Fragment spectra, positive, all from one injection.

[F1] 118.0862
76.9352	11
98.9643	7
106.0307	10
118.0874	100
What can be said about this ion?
Ion formula C5H12NO2+; adduct and structure open. RT = 5.8 min

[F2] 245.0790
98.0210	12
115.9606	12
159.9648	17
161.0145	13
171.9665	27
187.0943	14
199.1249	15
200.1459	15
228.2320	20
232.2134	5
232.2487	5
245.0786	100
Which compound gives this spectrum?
Ion formula C12H14NaO4+; adduct and structure open. This ion alone may not settle the call. Much of the strong signal is not assigned to this ion. RT = 5.3 min

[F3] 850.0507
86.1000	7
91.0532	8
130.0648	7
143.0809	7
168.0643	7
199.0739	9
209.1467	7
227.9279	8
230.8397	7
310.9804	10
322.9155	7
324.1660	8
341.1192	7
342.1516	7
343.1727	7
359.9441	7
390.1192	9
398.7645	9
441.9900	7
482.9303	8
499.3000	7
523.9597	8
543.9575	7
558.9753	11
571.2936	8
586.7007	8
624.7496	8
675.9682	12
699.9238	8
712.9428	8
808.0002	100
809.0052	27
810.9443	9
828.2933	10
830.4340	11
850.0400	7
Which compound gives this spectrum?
Mass differences fit C3H6 to 808.0002. Formula: undetermined. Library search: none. RT = 4.9 min

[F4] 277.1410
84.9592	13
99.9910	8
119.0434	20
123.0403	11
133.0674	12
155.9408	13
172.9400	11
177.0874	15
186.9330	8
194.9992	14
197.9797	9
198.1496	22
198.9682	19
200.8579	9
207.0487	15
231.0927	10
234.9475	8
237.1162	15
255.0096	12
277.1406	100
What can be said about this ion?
Ion formula C14H22NaO4+; adduct and structure open. This ion alone may not settle the call. RT = 5.0 min

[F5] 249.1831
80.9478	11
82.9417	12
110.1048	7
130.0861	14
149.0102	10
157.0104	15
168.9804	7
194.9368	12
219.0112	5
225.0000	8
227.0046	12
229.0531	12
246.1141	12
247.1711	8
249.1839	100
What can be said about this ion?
Ion formula probably C14H26NaO2+. This ion alone may not settle the call. RT = 6.1 min

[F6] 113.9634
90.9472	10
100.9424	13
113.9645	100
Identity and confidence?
Reads as iron adduct ion (FeC2H4NO+). A better scan would help confirm this. RT = 6.4 min

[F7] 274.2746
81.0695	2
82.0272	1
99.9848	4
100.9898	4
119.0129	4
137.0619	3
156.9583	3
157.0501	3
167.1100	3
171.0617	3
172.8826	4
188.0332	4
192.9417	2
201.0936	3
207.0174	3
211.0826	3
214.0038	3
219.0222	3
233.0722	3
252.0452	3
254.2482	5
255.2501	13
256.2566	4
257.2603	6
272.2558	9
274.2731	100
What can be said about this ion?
Ion formula probably C16H36NO2+. RT = 5.5 min

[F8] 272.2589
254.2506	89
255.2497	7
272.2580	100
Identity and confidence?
Ion formula C16H34NO2+; adduct and structure open. A better scan would help confirm this. RT = 5.5 min

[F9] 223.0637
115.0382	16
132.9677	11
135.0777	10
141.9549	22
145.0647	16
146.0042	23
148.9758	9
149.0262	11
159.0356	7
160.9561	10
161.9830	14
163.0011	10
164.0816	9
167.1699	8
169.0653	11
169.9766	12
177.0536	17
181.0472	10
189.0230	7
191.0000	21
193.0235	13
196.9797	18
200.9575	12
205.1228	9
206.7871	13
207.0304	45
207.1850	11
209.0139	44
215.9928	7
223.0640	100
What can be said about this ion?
Reads as calcium adduct ion (CaC10H15O3+). A better scan would help confirm this. RT = 6.7 min

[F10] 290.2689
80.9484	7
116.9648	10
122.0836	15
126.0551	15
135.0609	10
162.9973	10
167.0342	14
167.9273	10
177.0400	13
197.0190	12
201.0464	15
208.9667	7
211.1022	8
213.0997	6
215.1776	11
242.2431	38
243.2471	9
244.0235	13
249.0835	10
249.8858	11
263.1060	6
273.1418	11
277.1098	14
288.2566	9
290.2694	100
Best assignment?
Ion formula probably C16H36NO3+. A better scan would help confirm this. Much of the strong signal is not assigned to this ion. RT = 5.4 min

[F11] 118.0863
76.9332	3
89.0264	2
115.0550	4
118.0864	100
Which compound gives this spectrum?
Ion formula C5H12NO2+; adduct and structure open. RT = 6.5 min

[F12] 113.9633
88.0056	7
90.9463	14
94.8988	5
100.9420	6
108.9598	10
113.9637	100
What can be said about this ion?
Likely inorganic or metal-containing ion. RT = 5.6 min

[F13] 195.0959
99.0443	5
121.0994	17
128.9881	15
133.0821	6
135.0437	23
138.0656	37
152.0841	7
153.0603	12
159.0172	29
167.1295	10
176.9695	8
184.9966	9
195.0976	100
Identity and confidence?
Formula: undetermined. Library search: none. RT = 5.6 min

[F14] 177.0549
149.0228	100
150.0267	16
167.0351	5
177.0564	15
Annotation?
[M+H-H2O]+ of C10H10O4; best candidate, uncertain: Monoethyl phthalate, CCOC(=O)c1ccccc1C(=O)O. A better scan would help confirm this. RT = 5.2 min.
Peak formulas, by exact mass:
  m/z 149.0228 C8H5O3+ (C2H4 lost)
  m/z 177.0564 precursor
Possible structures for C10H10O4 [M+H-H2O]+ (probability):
  Monoethyl phthalate, CCOC(=O)c1ccccc1C(=O)O, p=0.70
  something else, p=0.30

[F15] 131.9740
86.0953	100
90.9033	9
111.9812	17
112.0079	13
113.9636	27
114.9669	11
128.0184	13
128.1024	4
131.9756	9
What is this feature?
Reads as iron adduct ion (FeC2H6NO2+). A better scan would help confirm this. RT = 4.6 min

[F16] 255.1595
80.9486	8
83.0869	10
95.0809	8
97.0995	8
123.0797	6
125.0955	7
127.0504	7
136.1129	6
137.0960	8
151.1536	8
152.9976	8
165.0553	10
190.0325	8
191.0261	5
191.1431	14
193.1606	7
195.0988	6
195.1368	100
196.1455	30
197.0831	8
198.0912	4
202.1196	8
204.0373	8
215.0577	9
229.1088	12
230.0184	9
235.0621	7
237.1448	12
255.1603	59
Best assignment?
Ion formula probably C14H23O4+. RT = 5.0 min

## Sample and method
Mass spectrometer: maXis 4G
Run type: blank
Dataset: Nobel twin study blood plasma
